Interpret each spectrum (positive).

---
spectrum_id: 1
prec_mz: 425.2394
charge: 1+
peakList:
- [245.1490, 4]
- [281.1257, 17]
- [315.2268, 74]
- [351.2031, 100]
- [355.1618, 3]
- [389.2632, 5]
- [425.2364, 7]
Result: Tentative formulas, best first: C21H39NaO5P+ (93% of fragment height). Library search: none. Elutes at 1076 s.

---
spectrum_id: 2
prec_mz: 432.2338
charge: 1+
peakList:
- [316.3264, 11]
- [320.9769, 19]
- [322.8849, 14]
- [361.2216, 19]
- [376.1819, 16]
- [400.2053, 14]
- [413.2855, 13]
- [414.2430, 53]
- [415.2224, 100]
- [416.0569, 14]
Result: Ion formula probably C24H34NO6+. A better scan would help confirm this. Much of the strong signal is not assigned to this ion. Elutes at 1082 s.

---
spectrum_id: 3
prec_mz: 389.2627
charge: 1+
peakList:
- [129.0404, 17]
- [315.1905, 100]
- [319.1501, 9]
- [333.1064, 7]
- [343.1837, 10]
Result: Formula: undetermined. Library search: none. Elutes at 1087 s.

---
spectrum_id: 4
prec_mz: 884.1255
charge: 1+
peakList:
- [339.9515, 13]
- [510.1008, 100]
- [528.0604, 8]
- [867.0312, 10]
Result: Ion formula probably C25H41N7O20P3S+. Estimated probability 0.59. Elutes at 1088 s.
Ranked candidates for C25H40N7O20P3S [M+H]+: malyl-CoA, CC(C)(COP(=O)(O)OP(=O)(O)OCC1OC(n2cnc3c(N)ncnc32)C(O)C1OP(=O)(O)O)C(O)C(=O)NCCC(=O)NCCSC(=O)CC(O)C(=O)O (0.24) | not listed (0.76)

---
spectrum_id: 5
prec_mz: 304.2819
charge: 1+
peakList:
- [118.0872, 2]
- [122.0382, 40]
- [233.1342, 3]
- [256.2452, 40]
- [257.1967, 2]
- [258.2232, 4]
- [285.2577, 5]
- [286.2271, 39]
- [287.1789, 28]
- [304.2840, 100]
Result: Ion formula probably C17H38NO3+. A better scan would help confirm this. Much of the strong signal is not assigned to this ion. Elutes at 1092 s.

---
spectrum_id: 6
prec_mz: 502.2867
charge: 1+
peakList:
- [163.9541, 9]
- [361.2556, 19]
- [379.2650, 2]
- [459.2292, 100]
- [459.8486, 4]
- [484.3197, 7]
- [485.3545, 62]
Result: Ion formula probably C23H46NNaO7P+. A better scan would help confirm this. Much of the strong signal is not assigned to this ion. Elutes at 1093 s.

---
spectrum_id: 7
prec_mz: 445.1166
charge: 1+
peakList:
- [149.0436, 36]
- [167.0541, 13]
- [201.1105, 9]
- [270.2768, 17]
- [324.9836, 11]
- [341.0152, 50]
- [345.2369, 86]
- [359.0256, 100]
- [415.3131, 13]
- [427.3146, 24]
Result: Reads as siloxane background ion. Estimated probability 0.95. Elutes at 1100 s.

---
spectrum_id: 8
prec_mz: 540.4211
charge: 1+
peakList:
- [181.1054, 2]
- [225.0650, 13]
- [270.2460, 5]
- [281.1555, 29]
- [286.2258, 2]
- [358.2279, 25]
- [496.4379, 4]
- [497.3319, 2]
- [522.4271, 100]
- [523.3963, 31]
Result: Ion formula probably C31H58NO6+. Elutes at 1105 s.

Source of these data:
Organism: Homo sapiens
MS platform: LTQ Orbitrap Velos
Preparation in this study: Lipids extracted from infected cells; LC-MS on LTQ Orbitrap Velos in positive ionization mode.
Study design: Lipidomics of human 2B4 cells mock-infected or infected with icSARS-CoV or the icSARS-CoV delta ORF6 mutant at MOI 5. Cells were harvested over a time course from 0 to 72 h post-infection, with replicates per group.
Material: cells
Strain: 2B4
Treatment: icSARS-CoV delta ORF6 mutant infection
Time: 72 h post-infection
Method: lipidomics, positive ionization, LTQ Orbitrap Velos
Dose: MOI 5
Study: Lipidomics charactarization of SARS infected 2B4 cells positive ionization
